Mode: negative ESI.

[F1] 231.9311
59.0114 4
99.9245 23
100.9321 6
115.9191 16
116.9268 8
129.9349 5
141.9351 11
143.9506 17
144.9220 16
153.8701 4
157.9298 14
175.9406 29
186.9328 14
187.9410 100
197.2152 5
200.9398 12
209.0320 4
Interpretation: Reads as inorganic or metal-containing ion. Observed at 36.3 min. Energy setting: 21.5.

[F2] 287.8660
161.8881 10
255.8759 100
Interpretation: Reads as inorganic or metal-containing ion. A better scan would help confirm this. Observed at 36.3 min. Energy setting: 21.5.

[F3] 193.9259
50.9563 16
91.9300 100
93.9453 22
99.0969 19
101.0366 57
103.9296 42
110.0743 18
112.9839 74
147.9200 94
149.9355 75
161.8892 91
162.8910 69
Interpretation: Reads as inorganic or metal-containing ion. The spectrum may be mixed. Observed at 36.3 min. Energy setting: 21.5.

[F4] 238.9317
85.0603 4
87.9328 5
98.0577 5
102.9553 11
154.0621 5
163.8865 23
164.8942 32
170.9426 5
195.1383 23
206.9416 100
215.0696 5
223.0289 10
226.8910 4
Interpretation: Reads as inorganic or metal-containing ion. Observed at 36.3 min. Energy setting: 21.5.

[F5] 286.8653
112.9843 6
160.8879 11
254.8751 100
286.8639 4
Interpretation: Reads as inorganic or metal-containing ion. A better scan would help confirm this. Observed at 36.3 min. Energy setting: 21.5.

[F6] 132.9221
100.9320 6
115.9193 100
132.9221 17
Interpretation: Reads as inorganic or metal-containing ion. A better scan would help confirm this. Observed at 36.3 min. Energy setting: 21.5.

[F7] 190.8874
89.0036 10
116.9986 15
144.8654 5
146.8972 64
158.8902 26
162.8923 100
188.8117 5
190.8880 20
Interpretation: Reads as inorganic or metal-containing ion. Observed at 36.3 min. Energy setting: 21.5.

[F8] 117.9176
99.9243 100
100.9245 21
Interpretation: Reads as inorganic or metal-containing ion. A better scan would help confirm this. The spectrum may be mixed. Observed at 36.3 min. Energy setting: 21.5.

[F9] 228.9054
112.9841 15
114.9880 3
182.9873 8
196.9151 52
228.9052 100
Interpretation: Reads as inorganic or metal-containing ion. Observed at 36.3 min. Energy setting: 21.5.

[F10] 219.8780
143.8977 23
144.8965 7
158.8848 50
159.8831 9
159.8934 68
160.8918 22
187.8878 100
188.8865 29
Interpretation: Reads as inorganic or metal-containing ion. Observed at 36.3 min. Energy setting: 21.5.

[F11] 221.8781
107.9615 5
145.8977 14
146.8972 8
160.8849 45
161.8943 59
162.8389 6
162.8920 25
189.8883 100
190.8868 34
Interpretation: Reads as inorganic or metal-containing ion. Observed at 36.3 min. Energy setting: 21.5.

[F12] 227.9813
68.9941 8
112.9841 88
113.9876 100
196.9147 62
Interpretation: Reads as inorganic or metal-containing ion. Observed at 36.3 min. Energy setting: 21.5.

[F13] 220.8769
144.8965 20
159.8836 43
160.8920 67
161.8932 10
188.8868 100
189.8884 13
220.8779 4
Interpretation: Reads as inorganic or metal-containing ion. Observed at 36.3 min. Energy setting: 21.5.

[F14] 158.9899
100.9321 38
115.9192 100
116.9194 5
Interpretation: Reads as inorganic or metal-containing ion. The spectrum may be mixed. Observed at 36.3 min. Energy setting: 21.5.

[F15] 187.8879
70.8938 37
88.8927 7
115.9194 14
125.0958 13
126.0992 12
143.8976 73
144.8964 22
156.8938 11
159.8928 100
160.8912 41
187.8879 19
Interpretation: Reads as inorganic or metal-containing ion. Observed at 36.3 min. Energy setting: 21.5.

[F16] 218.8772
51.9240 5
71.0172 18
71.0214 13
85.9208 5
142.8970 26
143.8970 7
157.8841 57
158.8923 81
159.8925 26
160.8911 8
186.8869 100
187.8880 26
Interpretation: Reads as inorganic or metal-containing ion. Observed at 36.3 min. Energy setting: 21.5.

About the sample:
Organism: Solanum lycopersicum
Mass spectrometer: Thermo Q Exactive Plus Orbitrap
Study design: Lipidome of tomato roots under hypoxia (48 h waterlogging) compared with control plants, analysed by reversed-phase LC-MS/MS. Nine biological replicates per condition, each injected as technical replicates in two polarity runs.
Treatment: hypoxia (48 h waterlogging)
Method: C30 reversed phase, negative mode
Extract: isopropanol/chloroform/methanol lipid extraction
Strain: Moneymaker
Material: roots
Project: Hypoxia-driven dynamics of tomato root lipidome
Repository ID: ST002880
